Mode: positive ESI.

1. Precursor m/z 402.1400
123.0434:3 163.0763:5 179.0009:3 191.0684:14[C11H11O3+] 209.0801:100[C11H13O4+] 210.0834:14 227.0905:6[C11H15O5+] 288.9676:4 307.0650:3 385.1124:4
Assignment: Likely formula C17H20O10 ([M+NH4]+, ion C17H24NO10+). Retention time: 105 s.

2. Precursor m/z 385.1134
149.0616:12 150.0582:12 163.0755:11[C10H11O2+] 164.9250:5 191.0676:36[C11H11O3+] 209.0794:100[C11H13O4+] 210.0797:8 213.1234:5 226.0678:5 233.0908:5 252.0738:6 268.0004:5 343.1045:6 346.9022:5
Assignment: Ion formula probably C17H21O10+. Retention time: 105 s.

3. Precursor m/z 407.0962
145.0578:4 209.0609:4 231.0642:100[C13H11O4+] 232.0621:15 248.0229:4 249.0760:5[C13H13O5+] 267.0621:5 306.8593:4 322.0209:4 337.0977:4 341.9954:4 347.3149:3 405.1782:6 407.1002:17
Assignment: Likely formula C17H20O10 ([M+Na]+, ion C17H20NaO10+). This ion alone may not settle the call. Retention time: 105 s.

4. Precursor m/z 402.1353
149.0582:17[C9H9O2+] 151.0319:3 163.0724:5[C10H11O2+] 176.8978:3 191.0664:11 192.0672:7 198.0241:4 209.0798:100[C11H13O4+] 210.0846:13 314.9420:3 380.3955:4 387.1227:4
Assignment: Likely formula C17H20O10 ([M+NH4]+, ion C17H24NO10+). This scan alone may not settle the call. Retention time: 107 s.

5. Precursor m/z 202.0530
96.9344:8 121.0850:5 128.9491:5 139.0435:4 147.0791:5 159.9681:5 160.9912:9 165.0372:5 170.9626:6 178.9995:6 184.0412:100[C8H10NO2S+ loss of H2O] 185.0463:12 186.0192:6[C7H8NO3S+ loss of CH4] 202.0542:39
Assignment: Ion formula probably C8H12NO3S+. Retention time: 113 s.

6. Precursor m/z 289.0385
149.0581:48[C9H9O2+] 163.0744:20[C10H11O2+] 164.0735:6 191.0704:100[C11H11O3+ loss of H2O4S] 202.9982:6[C7H7O5S+ loss of C4H6O2] 209.0793:62[C11H13O4+ loss of SO3] 210.0914:10 229.0148:26[C9H9O5S+ loss of C2H4O2] 230.0171:8 243.0317:37[C10H11O5S+ loss of CH2O2] 271.0251:14[C11H11O6S+ loss of H2O] 287.0265:5 287.1114:13 289.0362:33[C11H13O7S+ (precursor)]
Assignment: Ion formula probably C11H13O7S+. Retention time: 113 s.

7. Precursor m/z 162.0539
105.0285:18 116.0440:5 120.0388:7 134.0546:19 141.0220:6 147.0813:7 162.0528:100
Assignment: Ion formula probably C9H8NO2+. Retention time: 118 s.

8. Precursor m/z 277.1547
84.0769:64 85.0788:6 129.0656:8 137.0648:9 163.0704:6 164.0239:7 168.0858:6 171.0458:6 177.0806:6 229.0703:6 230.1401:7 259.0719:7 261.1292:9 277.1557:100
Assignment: Ion formula probably C15H21N2O3+. This scan alone may not settle the call. Retention time: 125 s.

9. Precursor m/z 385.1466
91.0471:3 177.0530:5[C10H9O3+] 191.0665:3[C9H12NaO3+] 194.0710:3 195.0658:3[C10H11O4+] 199.0164:4 208.0599:8 209.1139:65[C10H18NaO3+] 210.1209:6 210.1481:4 212.1447:4 320.9785:4 383.2429:4 385.1453:100[C16H26NaO9+ (precursor)]
Assignment: Ion formula probably C16H26NaO9+. This ion alone may not settle the call. Retention time: 127 s.

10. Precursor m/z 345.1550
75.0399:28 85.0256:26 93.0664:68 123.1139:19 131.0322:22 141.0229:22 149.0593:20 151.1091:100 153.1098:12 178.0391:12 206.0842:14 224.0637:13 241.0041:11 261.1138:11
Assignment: Ion formula probably C16H25O8+. Retention time: 127 s.

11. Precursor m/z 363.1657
111.0771:73 139.1096:20[C9H15O+] 141.0142:19 151.1096:42[C10H15O+] 152.1111:23 169.1228:100[C10H17O2+] 182.0223:12 186.1112:11 187.1326:54[C10H19O3+] 219.0811:16 264.2715:11 327.1348:12 330.1433:13 361.2047:13
Assignment: Ion formula probably C16H27O9+. Retention time: 127 s.

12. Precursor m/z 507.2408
130.0496:5[C5H8NO3+] 152.0882:4 243.1358:12 263.1007:4 265.1158:100 266.1172:15 267.1246:4 300.1653:6 331.1316:3
Assignment: Ion formula probably C22H36N4NaO8+. This scan alone may not settle the call. Retention time: 134 s.

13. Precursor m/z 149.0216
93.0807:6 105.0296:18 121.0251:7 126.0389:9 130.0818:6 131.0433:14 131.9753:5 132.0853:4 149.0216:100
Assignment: Ion formula probably C6H6NaO3+. This scan alone may not settle the call. Retention time: 137 s.

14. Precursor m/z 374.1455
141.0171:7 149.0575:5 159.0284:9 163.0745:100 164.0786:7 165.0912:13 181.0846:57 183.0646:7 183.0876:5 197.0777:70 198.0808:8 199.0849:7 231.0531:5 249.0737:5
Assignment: Unknown. Retention time: 139 s.

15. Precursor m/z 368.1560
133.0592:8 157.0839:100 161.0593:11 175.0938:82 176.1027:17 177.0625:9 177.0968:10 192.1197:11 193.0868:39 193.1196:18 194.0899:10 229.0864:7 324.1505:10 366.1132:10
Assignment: No annotation. Retention time: 139 s.

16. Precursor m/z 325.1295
85.0253:8 113.0208:5[C5H5O3+] 131.0297:5 141.0168:39[C6H5O4+] 142.0198:4 149.0948:100[C10H13O+] 150.1004:7 151.1052:6 159.0283:23[C6H7O5+] 160.0340:6 173.0963:12[C12H13O+] 263.0621:4 307.1180:4 325.1309:15
Assignment: Ion formula probably C16H21O7+. Retention time: 150 s.

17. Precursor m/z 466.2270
97.0633:9[C6H9O+] 122.0249:14[C3H8NO2S+] 239.0909:18 258.0791:10[C11H16NO4S+] 267.1705:13[C19H23O+] 291.1262:10 297.1896:9 309.1855:13 327.1968:12[C18H31O3S+] 345.1439:30 345.2080:74[C18H33O4S+] 346.2072:35 449.2013:18 466.2263:100[C24H36NO6S+ (precursor)]
Assignment: Ion formula probably C24H36NO6S+. This scan alone may not settle the call. Retention time: 154 s.

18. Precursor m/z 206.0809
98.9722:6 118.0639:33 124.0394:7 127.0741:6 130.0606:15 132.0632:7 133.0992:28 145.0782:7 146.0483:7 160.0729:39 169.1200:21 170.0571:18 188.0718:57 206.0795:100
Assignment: Likely formula C11H11NO3 ([M+H]+, ion C11H12NO3+). Retention time: 156 s.

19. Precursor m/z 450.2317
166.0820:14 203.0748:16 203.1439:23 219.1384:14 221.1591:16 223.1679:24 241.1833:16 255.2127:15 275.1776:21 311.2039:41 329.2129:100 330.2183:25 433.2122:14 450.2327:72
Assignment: Candidate ion formulas, none certain: C24H36NO5S+, score 0.24. Retention time: 170 s.

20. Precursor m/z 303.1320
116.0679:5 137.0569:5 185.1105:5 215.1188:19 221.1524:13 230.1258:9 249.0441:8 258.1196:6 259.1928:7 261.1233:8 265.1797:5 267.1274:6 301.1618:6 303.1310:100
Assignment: Composition C14H20N2NaO4+; not identified further. This ion alone may not settle the call. Retention time: 170 s.

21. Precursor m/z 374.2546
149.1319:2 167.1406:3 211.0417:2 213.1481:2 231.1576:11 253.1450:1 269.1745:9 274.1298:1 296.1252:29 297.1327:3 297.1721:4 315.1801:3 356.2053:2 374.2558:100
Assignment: Precursor loses C3H9N to 315.1801. Low-mass fragments fit 149.1319 C11H17+. Retention time: 184 s.

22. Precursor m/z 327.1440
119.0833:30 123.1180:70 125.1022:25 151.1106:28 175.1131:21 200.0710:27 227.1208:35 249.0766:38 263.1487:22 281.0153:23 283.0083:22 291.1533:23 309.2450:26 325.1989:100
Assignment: Precursor loses C6H8O6 to 151.1106. Retention time: 186 s.

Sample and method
Organism: Homo sapiens
Mass spectrometer: maXis
Study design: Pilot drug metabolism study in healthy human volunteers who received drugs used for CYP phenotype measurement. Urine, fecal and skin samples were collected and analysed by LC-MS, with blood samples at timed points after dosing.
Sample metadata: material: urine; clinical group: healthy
Data set: DrugMetabolism
